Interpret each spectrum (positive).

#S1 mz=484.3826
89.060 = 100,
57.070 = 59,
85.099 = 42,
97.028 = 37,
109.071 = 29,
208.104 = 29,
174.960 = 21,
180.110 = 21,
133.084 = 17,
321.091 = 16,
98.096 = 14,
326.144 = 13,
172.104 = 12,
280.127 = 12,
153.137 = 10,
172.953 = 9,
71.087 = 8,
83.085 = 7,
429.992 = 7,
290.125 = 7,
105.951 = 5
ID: Ion formula probably C24H54NO8+. Estimated probability 0.53. Retention 2.4 min.
Candidates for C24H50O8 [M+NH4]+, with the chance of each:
- CCCCCCCCCCOCCOCCOCCOCCOCCOCCOCCO: 0.46
- something else: 0.54
Peak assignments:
- 133.084 C6H13O3+
- 97.028 C5H5O2+
- 89.060 C4H9O2+
- 85.099 C6H13+
- 83.085 C6H11+
- 71.087 C5H11+
- 57.070 C4H9+

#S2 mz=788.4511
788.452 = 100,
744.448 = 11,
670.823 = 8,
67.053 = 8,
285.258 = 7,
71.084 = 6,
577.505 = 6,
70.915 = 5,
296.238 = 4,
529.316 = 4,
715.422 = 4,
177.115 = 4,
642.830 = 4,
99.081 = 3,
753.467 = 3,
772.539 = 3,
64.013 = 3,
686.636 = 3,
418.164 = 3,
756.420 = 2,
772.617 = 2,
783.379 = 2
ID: Neutral losses: CH4O to 756.420. Small ions: 71.084 C5H11+. No formula scored well. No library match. Retention 2.6 min.

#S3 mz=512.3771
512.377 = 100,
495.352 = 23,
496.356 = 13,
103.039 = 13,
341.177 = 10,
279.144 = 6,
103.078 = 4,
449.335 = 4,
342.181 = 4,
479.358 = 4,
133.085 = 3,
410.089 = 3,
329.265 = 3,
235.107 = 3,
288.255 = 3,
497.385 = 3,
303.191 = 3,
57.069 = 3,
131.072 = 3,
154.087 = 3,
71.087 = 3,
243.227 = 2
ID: Likely formula C25H50O9 ([M+NH4]+, ion C25H54NO9+). Class: Carboxylic acids and derivatives. A better scan would help confirm this. Estimated probability 0.91. Retention 2.5 min.
Candidates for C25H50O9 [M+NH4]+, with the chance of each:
- CCCCCCCCCCCOCCOCCOCCOCCOCCOCCOCC(=O)O: 0.41
- CCCCCCCCCCOCCOCCOCCOCCOCCOCCOCC(=O)OC: 0.03
- something else: 0.56
Peak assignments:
- 512.377 C25H54NO9+ precursor
- 495.352 C25H51O9+ loss of NH3
- 341.177 C14H29O9+ loss of C11H25N
- 288.255 C16H34NO3+
- 279.144 C12H23O7+
- 154.087 C8H12NO2+
- 133.085 C6H13O3+
- 103.039 C4H7O3+
- 71.087 C5H11+
- 57.069 C4H9+

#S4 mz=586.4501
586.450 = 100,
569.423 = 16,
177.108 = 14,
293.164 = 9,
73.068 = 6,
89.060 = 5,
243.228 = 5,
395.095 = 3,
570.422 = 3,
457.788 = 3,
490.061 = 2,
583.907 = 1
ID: Ion formula C29H64NO10+; adduct and structure open. A better scan would help confirm this. Retention 2.5 min.

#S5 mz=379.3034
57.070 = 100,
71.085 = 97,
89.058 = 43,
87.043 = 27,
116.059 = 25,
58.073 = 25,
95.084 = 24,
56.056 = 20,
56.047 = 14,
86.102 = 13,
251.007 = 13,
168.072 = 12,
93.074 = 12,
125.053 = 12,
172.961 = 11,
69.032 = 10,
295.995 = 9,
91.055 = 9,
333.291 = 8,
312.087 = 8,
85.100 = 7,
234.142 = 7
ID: Tentatively 2-[2-[2-[2-(2-decoxyethoxy)ethoxy]ethoxy]ethoxy]ethanol, CCCCCCCCCCOCCOCCOCCOCCOCCO or a related isomer (C20H42O6, [M+H]+). Estimated probability 0.69. Retention 2.4 min.
Candidates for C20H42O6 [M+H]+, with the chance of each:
- 2-[2-[2-[2-(2-decoxyethoxy)ethoxy]ethoxy]ethoxy]ethanol, CCCCCCCCCCOCCOCCOCCOCCOCCO: 0.69
- something else: 0.31
Peak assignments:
- 95.084 C7H11+
- 91.055 C7H7+
- 89.058 C4H9O2+
- 87.043 C4H7O2+
- 85.100 C6H13+
- 71.085 C5H11+
- 69.032 C4H5O+
- 57.070 C4H9+

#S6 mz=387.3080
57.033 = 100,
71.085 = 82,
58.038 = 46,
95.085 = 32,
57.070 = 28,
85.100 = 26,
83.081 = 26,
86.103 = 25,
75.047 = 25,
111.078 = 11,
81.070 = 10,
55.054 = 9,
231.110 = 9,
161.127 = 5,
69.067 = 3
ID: Ion formula probably C22H43O5+. Retention 2.7 min.
Peak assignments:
- 95.085 C7H11+
- 85.100 C6H13+
- 81.070 C6H9+
- 71.085 C5H11+
- 57.070 C4H9+
- 57.033 C3H5O+
- 55.054 C4H7+

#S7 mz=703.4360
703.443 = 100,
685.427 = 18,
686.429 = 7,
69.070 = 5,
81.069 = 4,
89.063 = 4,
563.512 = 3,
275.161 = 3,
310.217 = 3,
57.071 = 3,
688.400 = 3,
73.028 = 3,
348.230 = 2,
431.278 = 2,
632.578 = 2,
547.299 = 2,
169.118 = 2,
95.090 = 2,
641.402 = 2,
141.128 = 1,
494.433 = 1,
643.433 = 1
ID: Neutral losses: H2O to 685.427. Small ions: 73.028 C3H5O2+, 69.070 C5H9+, 57.071 C4H9+. No formula scored well. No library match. Retention 2.7 min.

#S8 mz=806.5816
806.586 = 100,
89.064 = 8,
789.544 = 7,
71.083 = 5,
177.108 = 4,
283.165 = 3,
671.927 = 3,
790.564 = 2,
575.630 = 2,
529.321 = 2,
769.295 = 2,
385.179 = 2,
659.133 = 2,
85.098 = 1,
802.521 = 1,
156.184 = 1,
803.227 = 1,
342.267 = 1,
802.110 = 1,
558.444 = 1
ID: Ion formula probably C39H84NO15+. A better scan would help confirm this. Retention 2.4 min.

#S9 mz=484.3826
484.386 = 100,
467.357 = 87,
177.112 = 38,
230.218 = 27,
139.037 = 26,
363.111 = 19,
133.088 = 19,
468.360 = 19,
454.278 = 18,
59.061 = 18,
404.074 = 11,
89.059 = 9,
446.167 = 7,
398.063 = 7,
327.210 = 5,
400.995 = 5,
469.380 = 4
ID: Ion formula probably C24H54NO8+. A better scan would help confirm this. Estimated probability 0.72. Retention 2.4 min.
Peak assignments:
- 484.386 C24H54NO8+ precursor
- 467.357 C24H51O8+ loss of NH3
- 177.112 C8H17O4+
- 139.037 C7H7O3+
- 89.059 C4H9O2+

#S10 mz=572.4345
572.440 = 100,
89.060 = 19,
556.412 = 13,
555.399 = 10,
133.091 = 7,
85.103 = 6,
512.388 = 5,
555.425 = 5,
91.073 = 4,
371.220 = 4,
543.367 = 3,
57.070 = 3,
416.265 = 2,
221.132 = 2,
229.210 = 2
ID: Ion formula probably C28H62NO10+. A better scan would help confirm this. Retention 2.4 min.

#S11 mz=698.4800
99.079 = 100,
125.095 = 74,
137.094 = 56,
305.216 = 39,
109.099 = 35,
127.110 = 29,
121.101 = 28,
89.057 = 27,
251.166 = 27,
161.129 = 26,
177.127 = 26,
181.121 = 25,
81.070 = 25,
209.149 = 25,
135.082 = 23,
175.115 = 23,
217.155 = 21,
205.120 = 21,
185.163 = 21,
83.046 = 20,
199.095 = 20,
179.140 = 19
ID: Ion formula probably C38H68NO10+. Estimated probability 0.57. Retention 2.7 min.
Peak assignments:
- 205.120 C13H17O2+
- 199.095 C10H15O4+
- 181.121 C11H17O2+
- 177.127 C12H17O+
- 127.110 C8H15O+
- 125.095 C8H13O+
- 121.101 C9H13+
- 109.099 C8H13+
- 99.079 C6H11O+
- 81.070 C6H9+

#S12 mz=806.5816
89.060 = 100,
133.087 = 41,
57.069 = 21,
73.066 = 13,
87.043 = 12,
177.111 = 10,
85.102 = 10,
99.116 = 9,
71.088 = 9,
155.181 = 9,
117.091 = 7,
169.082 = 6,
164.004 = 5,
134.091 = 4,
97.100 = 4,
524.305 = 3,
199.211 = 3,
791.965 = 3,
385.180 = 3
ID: Tentatively CCCCCCCCCCCOCCOCCOCCOCCOCCOCCOCCOCCOCCOCCOCCOCCOCCOCCO or a related isomer (C39H80O15, [M+NH4]+). Class: Organooxygen compounds. Estimated probability 0.51. Retention 2.4 min.
Candidates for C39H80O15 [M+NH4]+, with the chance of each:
- CCCCCCCCCCCOCCOCCOCCOCCOCCOCCOCCOCCOCCOCCOCCOCCOCCOCCO: 0.38
- something else: 0.62
Peak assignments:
- 177.111 C8H17O4+
- 133.087 C6H13O3+
- 117.091 C6H13O2+
- 99.116 C7H15+
- 89.060 C4H9O2+
- 87.043 C4H7O2+
- 85.102 C6H13+
- 73.066 C4H9O+
- 57.069 C4H9+

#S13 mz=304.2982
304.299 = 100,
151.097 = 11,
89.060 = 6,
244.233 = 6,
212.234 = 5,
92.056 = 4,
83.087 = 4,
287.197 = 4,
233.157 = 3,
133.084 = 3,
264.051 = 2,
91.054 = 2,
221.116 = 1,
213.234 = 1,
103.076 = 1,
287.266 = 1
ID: Ion formula probably C21H38N+. Retention 2.6 min.

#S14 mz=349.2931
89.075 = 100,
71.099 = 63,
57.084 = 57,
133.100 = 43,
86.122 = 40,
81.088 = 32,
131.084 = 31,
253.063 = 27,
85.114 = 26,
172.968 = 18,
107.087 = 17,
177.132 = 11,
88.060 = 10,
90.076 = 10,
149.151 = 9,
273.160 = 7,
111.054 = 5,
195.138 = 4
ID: Ion formula C19H41O5+; adduct and structure open. A better scan would help confirm this. Some main peaks are unassigned, so the spectrum may be mixed. Retention 2.6 min.

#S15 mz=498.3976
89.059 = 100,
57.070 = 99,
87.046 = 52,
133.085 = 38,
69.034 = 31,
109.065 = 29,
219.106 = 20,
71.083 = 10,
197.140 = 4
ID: Tentatively CCCCCCCCCCCOCCOCCOCCOCCOCCOCCOCCO or a related isomer (C25H52O8, [M+NH4]+). Class: Organooxygen compounds. Estimated probability 0.51. Retention 2.5 min.
Candidates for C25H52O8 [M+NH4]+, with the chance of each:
- CCCCCCCCCCCOCCOCCOCCOCCOCCOCCOCCO: 0.51
- something else: 0.49
Peak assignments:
- 133.085 C6H13O3+
- 109.065 C7H9O+
- 89.059 C4H9O2+
- 69.034 C4H5O+
- 57.070 C4H9+

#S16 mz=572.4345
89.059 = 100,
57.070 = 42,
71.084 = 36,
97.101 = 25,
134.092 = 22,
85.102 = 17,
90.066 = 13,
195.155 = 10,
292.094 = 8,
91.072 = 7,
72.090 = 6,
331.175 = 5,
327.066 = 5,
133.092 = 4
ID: Likely CCCCCCCCCCOCCOCCOCCOCCOCCOCCOCCOCCOCCO or a close isomer (C28H58O10, [M+NH4]+). Estimated probability 0.72. Retention 2.4 min.
Candidates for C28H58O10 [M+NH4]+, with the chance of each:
- CCCCCCCCCCOCCOCCOCCOCCOCCOCCOCCOCCOCCO: 0.72
- something else: 0.28
Peak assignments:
- 97.101 C7H13+
- 89.059 C4H9O2+
- 85.102 C6H13+
- 71.084 C5H11+
- 57.070 C4H9+

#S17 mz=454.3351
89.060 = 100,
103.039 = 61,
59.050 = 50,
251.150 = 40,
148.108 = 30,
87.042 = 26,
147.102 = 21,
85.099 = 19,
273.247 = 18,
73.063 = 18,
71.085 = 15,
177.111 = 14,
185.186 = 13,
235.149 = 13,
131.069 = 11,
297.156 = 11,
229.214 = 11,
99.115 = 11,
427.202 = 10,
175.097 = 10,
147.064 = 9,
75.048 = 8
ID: Tentatively CCCCCCCCCCOCCOCCOCCOCCOCCOCC(=O)O or a related isomer (C22H44O8, [M+NH4]+). Estimated probability 0.50. Retention 2.4 min.
Candidates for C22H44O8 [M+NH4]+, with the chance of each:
- CCCCCCCCCCOCCOCCOCCOCCOCCOCC(=O)O: 0.50
- something else: 0.50
Peak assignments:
- 297.156 C12H25O8+ loss of C10H23N
- 251.150 C11H23O6+
- 235.149 C18H19+
- 229.214 C14H29O2+
- 177.111 C8H17O4+
- 175.097 C8H15O4+
- 147.102 C7H15O3+
- 147.064 C6H11O4+
- 131.069 C6H11O3+
- 103.039 C4H7O3+
- 99.115 C7H15+
- 89.060 C4H9O2+
- 85.099 C6H13+
- 71.085 C5H11+
- 59.050 C3H7O+

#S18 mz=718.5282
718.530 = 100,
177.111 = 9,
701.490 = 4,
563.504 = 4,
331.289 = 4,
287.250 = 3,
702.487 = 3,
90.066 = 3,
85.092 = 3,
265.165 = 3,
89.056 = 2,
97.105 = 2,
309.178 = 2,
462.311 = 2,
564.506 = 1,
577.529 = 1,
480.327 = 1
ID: Ion formula probably C35H76NO13+. A better scan would help confirm this. Retention 2.4 min.

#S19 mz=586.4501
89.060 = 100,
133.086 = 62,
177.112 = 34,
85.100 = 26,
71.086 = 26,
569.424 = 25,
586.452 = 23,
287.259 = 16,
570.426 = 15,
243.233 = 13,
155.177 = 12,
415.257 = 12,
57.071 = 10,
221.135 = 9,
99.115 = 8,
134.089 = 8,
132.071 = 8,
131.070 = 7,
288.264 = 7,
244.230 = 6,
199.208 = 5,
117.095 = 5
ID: Tentatively CCCCCCCCCCCOCCOCCOCCOCCOCCOCCOCCOCCOCCO or a related isomer (C29H60O10, [M+NH4]+). Class: Organooxygen compounds. Estimated probability 0.67. Retention 2.5 min.
Candidates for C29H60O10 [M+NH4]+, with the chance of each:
- CCCCCCCCCCCOCCOCCOCCOCCOCCOCCOCCOCCOCCO: 0.67
- something else: 0.33
Peak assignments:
- 586.452 C29H64NO10+ precursor
- 569.424 C29H61O10+ loss of NH3
- 415.257 C18H39O10+ loss of C11H25N
- 243.233 C15H31O2+
- 177.112 C8H17O4+
- 133.086 C6H13O3+
- 131.070 C6H11O3+
- 99.115 C7H15+
- 89.060 C4H9O2+
- 85.100 C6H13+
- 71.086 C5H11+
- 57.071 C4H9+

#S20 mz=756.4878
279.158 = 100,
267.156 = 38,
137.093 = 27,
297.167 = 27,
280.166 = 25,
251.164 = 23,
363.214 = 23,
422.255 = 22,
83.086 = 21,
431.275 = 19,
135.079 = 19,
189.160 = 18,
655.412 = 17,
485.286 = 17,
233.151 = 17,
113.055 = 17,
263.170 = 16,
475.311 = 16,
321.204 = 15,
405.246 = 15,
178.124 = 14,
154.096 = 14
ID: Ion formula probably C40H70NO12+. Estimated probability 0.57. Retention 2.7 min.
Peak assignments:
- 655.412 C39H59O8+ loss of CH11NO4
- 431.275 C26H39O5+
- 422.255 C23H36NO6+
- 405.246 C20H37O8+
- 363.214 C21H31O5+
- 321.204 C19H29O4+
- 297.167 C16H25O5+
- 279.158 C16H23O4+
- 267.156 C15H23O4+
- 251.164 C15H23O3+
- 233.151 C15H21O2+
- 135.079 C9H11O+
- 83.086 C6H11+

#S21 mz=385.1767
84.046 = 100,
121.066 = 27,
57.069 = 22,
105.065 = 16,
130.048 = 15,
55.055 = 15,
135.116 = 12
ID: Small ions: 57.069 C4H9+, 55.055 C4H7+. No formula scored well. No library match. Retention 2.4 min.

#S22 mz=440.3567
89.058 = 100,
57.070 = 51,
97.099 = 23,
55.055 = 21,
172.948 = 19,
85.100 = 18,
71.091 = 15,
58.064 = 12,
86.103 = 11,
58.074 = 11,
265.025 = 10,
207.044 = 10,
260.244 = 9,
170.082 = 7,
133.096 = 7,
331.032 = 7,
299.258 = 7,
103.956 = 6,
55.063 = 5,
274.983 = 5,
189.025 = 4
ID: Likely formula C22H46O7 ([M+NH4]+, ion C22H50NO7+). Estimated probability 0.74. Retention 2.4 min.
Candidates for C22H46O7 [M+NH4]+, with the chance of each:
- CCCCCCCCCCOCCOCCOCCOCCOCCOCCO: 0.46
- CCCCCCOCCOCCOCCOCCOCCOCCOCCCC: 0.03
- something else: 0.51
Peak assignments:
- 170.082 C8H12NO3+
- 89.058 C4H9O2+
- 85.100 C6H13+
- 57.070 C4H9+
- 55.055 C4H7+

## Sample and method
Source: Antarctic bacteria
Acquired on: Agilent QTOF
Study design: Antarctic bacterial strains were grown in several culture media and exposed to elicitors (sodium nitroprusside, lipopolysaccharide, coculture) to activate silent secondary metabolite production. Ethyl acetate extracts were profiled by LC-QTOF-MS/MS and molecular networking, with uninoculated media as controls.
Medium: ISP4
Treatment: untreated control
Project: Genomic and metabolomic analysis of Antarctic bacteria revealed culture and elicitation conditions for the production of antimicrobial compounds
Tags: Metabolome, Antarctic, Bacteria
Accession: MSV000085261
